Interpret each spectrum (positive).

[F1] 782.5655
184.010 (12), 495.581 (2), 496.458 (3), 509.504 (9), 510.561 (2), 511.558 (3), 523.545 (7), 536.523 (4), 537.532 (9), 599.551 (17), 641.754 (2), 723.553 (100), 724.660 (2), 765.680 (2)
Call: A weak lead: PC 34:1, C42H82NO8P, [M+Na]+. Retention time: 65.3 min.
Peak assignments: 599.551 = C37H76O3P+ | 523.545 = C35H71O2+

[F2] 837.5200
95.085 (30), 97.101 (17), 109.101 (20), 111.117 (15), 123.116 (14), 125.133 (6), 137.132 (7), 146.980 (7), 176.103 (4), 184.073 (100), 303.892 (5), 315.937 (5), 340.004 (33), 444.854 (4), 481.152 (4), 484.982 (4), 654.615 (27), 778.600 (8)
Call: Small ions: 137.132 C10H17+, 125.133 C9H17+, 123.116 C9H15+, 111.117 C8H15+, 109.101 C8H13+, 97.101 C7H13+, 95.085 C7H11+. Retention time: 65.4 min.

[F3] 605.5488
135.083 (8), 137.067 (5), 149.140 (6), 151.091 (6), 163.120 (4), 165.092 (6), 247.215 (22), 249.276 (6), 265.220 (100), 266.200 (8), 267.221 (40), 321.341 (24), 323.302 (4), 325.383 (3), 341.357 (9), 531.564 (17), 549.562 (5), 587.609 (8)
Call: The ion is C39H73O4+. This scan alone may not settle the call. Some main peaks are unassigned, so the spectrum may be mixed. Retention time: 65.6 min.

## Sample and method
Sample origin: Homo sapiens
MS platform: LTQ Orbitrap Velos
Preparation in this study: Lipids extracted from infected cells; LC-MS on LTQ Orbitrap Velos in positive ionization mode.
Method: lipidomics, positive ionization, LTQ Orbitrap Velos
Dose: MOI 5
Material: cells
Strain: 2B4
Treatment: mock infection
Time: 60 h post-infection
Title: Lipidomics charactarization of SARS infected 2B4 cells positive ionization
